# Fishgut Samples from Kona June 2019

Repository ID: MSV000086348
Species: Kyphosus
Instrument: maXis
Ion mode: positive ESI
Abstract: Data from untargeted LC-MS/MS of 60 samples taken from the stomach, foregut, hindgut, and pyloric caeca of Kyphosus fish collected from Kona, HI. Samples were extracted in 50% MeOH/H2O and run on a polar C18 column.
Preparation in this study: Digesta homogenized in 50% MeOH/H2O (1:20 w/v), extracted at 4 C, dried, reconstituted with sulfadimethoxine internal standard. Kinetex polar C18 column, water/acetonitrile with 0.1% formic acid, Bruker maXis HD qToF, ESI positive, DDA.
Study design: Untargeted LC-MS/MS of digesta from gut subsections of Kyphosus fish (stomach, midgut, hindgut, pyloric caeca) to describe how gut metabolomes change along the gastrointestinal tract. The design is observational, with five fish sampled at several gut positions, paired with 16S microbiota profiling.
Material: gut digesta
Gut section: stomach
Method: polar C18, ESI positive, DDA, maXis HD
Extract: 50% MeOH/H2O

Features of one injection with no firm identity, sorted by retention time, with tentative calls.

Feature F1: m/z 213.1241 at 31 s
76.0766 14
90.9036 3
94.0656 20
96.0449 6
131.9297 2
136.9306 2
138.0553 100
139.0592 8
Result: Tentative composition C10H17N2O3+. A better scan would help confirm this.
Peak formulas, by exact mass: m/z 76.0766 C3H10NO+; m/z 94.0656 C6H8N+; m/z 96.0449 C5H6NO+; m/z 138.0553 C7H8NO2+ loss of C3H9NO

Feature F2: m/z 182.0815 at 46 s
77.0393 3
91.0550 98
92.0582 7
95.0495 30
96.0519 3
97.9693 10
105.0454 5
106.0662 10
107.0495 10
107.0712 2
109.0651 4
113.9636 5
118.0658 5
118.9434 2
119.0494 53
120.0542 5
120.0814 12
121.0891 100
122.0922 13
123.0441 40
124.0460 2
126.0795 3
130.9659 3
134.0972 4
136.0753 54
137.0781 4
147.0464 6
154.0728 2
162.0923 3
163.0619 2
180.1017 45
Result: [M+H]+ of C9H11NO3, probably Tyrosine, NC(Cc1ccc(O)cc1)C(=O)O. Likely class: Carboxylic acids and derivatives.
Ranked candidates for C9H11NO3 [M+H]+: Tyrosine, NC(Cc1ccc(O)cc1)C(=O)O, p=0.82; none of these, p=0.18
Peak formulas, by exact mass: m/z 91.0550 C7H7+ benzyl/tropylium; m/z 95.0495 C6H7O+ (*c1ccc(O)cc1); m/z 106.0662 C7H8N+ loss of C2H4O3; m/z 107.0495 C7H7O+ hydroxybenzyl; m/z 109.0651 C7H9O+ (*Cc1ccc(O)cc1); m/z 118.0658 C8H8N+ loss of CH2O2 + H2O; m/z 119.0494 C8H7O+ loss of CH5NO2; m/z 120.0814 C8H10N+ phenylalanine immonium; m/z 121.0891 C8H11N+•; m/z 123.0441 C7H7O2+ loss of C2H5NO; m/z 136.0753 C8H10NO+ tyrosine immonium

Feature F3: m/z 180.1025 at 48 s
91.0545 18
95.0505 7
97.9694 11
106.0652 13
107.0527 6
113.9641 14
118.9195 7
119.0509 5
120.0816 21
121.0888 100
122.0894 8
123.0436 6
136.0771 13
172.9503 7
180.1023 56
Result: Tentative composition C10H14NO2+. The call may need more than this one scan.
Peak formulas, by exact mass: m/z 91.0545 C7H7+ loss of C3H7NO2; m/z 106.0652 C7H8N+ loss of C3H6O2; m/z 120.0816 C8H10N+ loss of C2H4O2; m/z 121.0888 C8H11N+•; m/z 123.0436 C7H7O2+ loss of C3H7N; m/z 180.1023 precursor

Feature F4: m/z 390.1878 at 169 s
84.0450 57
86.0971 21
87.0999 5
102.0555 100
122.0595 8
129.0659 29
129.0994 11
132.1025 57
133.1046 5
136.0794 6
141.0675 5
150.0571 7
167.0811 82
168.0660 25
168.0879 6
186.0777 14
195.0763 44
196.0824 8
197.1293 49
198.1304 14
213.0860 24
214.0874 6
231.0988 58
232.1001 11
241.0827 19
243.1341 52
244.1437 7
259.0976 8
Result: [M+H]+ of C16H27N3O8; a weak lead is Glu-Glu-Ile, CCC(C)C(NC(=O)C(CCC(=O)O)NC(=O)C(N)CCC(=O)O)C(=O)O or something close to it.
Ranked candidates for C16H27N3O8 [M+H]+: Glu-Glu-Leu, CC(C)CC(NC(=O)C(CCC(=O)O)NC(=O)C(N)CCC(=O)O)C(=O)O, p=0.30; Glu-Glu-Ile, CCC(C)C(NC(=O)C(CCC(=O)O)NC(=O)C(N)CCC(=O)O)C(=O)O, p=0.08; none of these, p=0.62
Peak formulas, by exact mass: m/z 84.0450 C4H6NO+; m/z 86.0971 C5H12N+; m/z 102.0555 C4H8NO2+; m/z 122.0595 C7H8NO+; m/z 129.0659 C5H9N2O2+; m/z 132.1025 C6H14NO2+; m/z 167.0811 C8H11N2O2+; m/z 168.0660 C8H10NO3+; m/z 168.0879 C5H14NO5+; m/z 195.0763 C9H11N2O3+; m/z 197.1293 C10H17N2O2+; m/z 231.0988 C9H15N2O5+; m/z 241.0827 C10H13N2O5+; m/z 243.1341 C11H19N2O4+; m/z 259.0976 C15H15O4+

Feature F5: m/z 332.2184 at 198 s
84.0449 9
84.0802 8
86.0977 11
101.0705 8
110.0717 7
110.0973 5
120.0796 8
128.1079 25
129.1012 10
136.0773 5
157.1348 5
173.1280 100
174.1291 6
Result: Ion C15H30N3O5+, likely [M+H]+ of C15H29N3O5; structure open.
Ranked candidates for C15H29N3O5 [M+H]+: Thr-Val-Ile, CCC(C)C(NC(=O)C(NC(=O)C(N)C(C)O)C(C)C)C(=O)O, p=0.19; Thr-Val-Leu, CC(C)CC(NC(=O)C(NC(=O)C(N)C(C)O)C(C)C)C(=O)O, p=0.17; none of these, p=0.64
Peak formulas, by exact mass: m/z 84.0449 C4H6NO+; m/z 84.0802 C5H10N+; m/z 101.0705 C4H9N2O+; m/z 110.0717 C5H8N3+; m/z 110.0973 C7H12N+; m/z 128.1079 C7H14NO+; m/z 157.1348 C8H17N2O+; m/z 173.1280 C8H17N2O2+

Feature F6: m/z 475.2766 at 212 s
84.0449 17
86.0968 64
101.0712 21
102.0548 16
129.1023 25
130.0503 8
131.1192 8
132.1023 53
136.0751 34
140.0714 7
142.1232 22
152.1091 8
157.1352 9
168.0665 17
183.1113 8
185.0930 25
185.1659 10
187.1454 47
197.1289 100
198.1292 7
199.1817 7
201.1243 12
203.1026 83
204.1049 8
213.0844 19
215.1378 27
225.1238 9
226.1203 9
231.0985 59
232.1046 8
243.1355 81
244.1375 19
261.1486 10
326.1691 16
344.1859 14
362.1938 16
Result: Tentative composition C21H39N4O8+.
Peak formulas, by exact mass: m/z 84.0449 C4H6NO+; m/z 86.0968 C5H12N+; m/z 101.0712 C4H9N2O+; m/z 102.0548 C4H8NO2+; m/z 129.1023 C6H13N2O+; m/z 130.0503 C5H8NO3+; m/z 132.1023 C6H14NO2+; m/z 136.0751 C8H10NO+; m/z 140.0714 C7H10NO2+; m/z 142.1232 C8H16NO+; m/z 168.0665 C8H10NO3+; m/z 185.0930 C8H13N2O3+; m/z 185.1659 C10H21N2O+; m/z 187.1454 C9H19N2O2+; m/z 197.1289 C10H17N2O2+; m/z 199.1817 C11H23N2O+; m/z 201.1243 C9H17N2O3+; m/z 203.1026 C8H15N2O4+; m/z 225.1238 C11H17N2O3+; m/z 231.0985 C9H15N2O5+; m/z 243.1355 C11H19N2O4+; m/z 261.1486 C16H21O3+; m/z 344.1859 C20H26NO4+; m/z 362.1938 C15H28N3O7+

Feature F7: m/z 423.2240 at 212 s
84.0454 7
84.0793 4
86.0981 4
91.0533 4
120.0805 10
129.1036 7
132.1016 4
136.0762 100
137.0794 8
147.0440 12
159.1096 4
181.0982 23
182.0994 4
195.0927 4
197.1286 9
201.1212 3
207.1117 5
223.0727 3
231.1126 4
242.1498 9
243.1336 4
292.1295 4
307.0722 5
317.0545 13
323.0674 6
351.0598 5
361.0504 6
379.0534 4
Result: [M+H]+ of C20H30N4O6; a weak lead is Tyr-Gln-Leu, CC(C)CC(NC(=O)C(CCC(N)=O)NC(=O)C(N)Cc1ccc(O)cc1)C(=O)O or something close to it.
Ranked candidates for C20H30N4O6 [M+H]+: Tyr-Gln-Leu, CC(C)CC(NC(=O)C(CCC(N)=O)NC(=O)C(N)Cc1ccc(O)cc1)C(=O)O, p=0.34; Tyr-Gln-Ile, CCC(C)C(NC(=O)C(CCC(N)=O)NC(=O)C(N)Cc1ccc(O)cc1)C(=O)O, p=0.11; none of these, p=0.55
Peak formulas, by exact mass: m/z 84.0454 C4H6NO+; m/z 120.0805 C8H10N+; m/z 136.0762 C8H10NO+; m/z 147.0440 C9H7O2+; m/z 181.0982 C9H13N2O2+; m/z 195.0927 C13H11N2+; m/z 197.1286 C10H17N2O2+; m/z 231.1126 C13H15N2O2+; m/z 242.1498 C11H20N3O3+; m/z 243.1336 C11H19N2O4+; m/z 292.1295 C14H18N3O4+

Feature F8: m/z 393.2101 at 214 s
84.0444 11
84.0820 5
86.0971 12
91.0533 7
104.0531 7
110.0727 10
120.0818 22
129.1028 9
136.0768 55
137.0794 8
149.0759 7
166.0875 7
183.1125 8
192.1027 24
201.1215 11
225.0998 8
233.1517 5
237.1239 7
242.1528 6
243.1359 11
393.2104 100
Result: Tentative composition C17H30N4NaO5+. Another ion of the same compound would help confirm this.
Peak formulas, by exact mass: m/z 84.0444 C4H6NO+; m/z 86.0971 C5H12N+; m/z 120.0818 C8H10N+; m/z 129.1028 C6H13N2O+; m/z 136.0768 C8H10NO+; m/z 166.0875 C9H12NO2+; m/z 183.1125 C9H15N2O2+; m/z 192.1027 C11H14NO2+; m/z 201.1215 C7H18N2NaO3+; m/z 225.0998 C11H15NO4+•; m/z 233.1517 C13H22NaO2+; m/z 237.1239 C12H17N2O3+; m/z 243.1359 C14H20NaO2+; m/z 393.2104 precursor

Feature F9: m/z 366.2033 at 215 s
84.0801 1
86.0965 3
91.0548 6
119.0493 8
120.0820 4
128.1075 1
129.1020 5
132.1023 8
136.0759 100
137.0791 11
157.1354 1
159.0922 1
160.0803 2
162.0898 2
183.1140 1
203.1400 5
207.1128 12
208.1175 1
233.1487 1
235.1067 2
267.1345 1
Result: [M+H]+ of C18H27N3O5; a weak lead is Ala-Tyr-Leu, CC(C)CC(NC(=O)C(Cc1ccc(O)cc1)NC(=O)C(C)N)C(=O)O or something close to it.
Peak formulas, by exact mass: m/z 91.0548 C7H7+; m/z 119.0493 C8H7O+; m/z 129.1020 C6H13N2O+; m/z 132.1023 C6H14NO2+; m/z 136.0759 C8H10NO+; m/z 203.1400 C9H19N2O3+; m/z 207.1128 C11H15N2O2+

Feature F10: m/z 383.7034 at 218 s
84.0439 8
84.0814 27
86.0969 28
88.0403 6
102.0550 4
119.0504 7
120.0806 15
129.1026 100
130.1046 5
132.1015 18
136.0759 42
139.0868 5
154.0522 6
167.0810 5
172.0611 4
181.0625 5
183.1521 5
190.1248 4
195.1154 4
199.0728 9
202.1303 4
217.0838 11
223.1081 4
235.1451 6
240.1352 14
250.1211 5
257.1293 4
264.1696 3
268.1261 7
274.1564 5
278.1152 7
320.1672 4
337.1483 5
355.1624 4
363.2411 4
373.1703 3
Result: Low-mass fragments fit 136.0759 C8H10NO+, 129.1026 C6H13N2O+, 120.0806 C8H10N+, 88.0403 C3H6NO2+, 86.0969 C5H12N+, 84.0814 C5H10N+, 84.0439 C4H6NO+. No confident formula. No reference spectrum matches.

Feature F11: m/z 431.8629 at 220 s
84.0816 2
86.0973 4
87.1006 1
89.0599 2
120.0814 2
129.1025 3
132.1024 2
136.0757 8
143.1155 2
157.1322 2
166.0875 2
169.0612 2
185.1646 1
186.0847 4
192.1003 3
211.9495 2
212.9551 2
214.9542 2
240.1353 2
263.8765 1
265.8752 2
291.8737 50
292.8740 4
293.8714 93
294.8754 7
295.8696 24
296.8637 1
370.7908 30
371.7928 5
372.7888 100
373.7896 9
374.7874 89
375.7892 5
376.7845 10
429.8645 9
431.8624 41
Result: Likely inorganic or metal-containing ion.

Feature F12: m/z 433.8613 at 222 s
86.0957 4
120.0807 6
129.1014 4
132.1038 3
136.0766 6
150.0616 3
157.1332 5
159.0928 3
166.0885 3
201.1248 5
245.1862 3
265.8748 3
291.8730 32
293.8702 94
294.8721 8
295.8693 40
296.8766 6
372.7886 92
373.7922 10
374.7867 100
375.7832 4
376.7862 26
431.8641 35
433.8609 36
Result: Likely inorganic or metal-containing ion.

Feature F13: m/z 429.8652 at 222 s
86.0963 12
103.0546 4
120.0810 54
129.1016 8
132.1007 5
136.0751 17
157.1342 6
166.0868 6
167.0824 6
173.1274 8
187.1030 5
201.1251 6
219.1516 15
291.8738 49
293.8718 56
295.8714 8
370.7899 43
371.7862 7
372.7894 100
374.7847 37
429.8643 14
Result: Likely inorganic or metal-containing ion.

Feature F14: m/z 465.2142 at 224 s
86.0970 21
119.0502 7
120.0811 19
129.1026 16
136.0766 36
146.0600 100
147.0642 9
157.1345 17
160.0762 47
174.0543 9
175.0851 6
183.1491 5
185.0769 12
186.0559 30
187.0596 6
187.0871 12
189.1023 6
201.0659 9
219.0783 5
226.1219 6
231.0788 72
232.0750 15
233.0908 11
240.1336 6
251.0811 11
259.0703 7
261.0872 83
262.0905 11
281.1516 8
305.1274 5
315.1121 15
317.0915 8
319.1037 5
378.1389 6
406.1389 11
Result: Low-mass fragments fit 157.1345 C8H17N2O+, 136.0766 C8H10NO+, 129.1026 C6H13N2O+, 120.0811 C8H10N+, 86.0970 C5H12N+. Formula candidates: C25H29N4O5+ (90% of fragment height). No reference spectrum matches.

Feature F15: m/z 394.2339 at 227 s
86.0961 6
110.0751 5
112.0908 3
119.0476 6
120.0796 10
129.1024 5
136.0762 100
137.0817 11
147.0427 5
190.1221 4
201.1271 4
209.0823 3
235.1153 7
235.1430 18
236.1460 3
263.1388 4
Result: Ion C20H32N3O5+, likely [M+H]+ of C20H31N3O5; structure open.
Ranked candidates for C20H31N3O5 [M+H]+: Tyr-Val-Ile, CCC(C)C(NC(=O)C(NC(=O)C(N)Cc1ccc(O)cc1)C(C)C)C(=O)O, p=0.08; Tyr-Val-Leu, CC(C)CC(NC(=O)C(NC(=O)C(N)Cc1ccc(O)cc1)C(C)C)C(=O)O, p=0.07; none of these, p=0.85
Peak formulas, by exact mass: m/z 86.0961 C5H12N+; m/z 129.1024 C6H13N2O+; m/z 136.0762 C8H10NO+; m/z 190.1221 C12H16NO+; m/z 201.1271 C14H17O+

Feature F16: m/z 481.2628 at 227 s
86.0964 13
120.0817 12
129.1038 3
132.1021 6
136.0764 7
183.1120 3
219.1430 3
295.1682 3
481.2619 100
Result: Tentative composition C21H38N4NaO7+. Another ion of the same compound would help confirm this.
Peak formulas, by exact mass: m/z 86.0964 C5H12N+; m/z 120.0817 C8H10N+; m/z 132.1021 C6H14NO2+; m/z 136.0764 C8H10NO+; m/z 481.2619 precursor
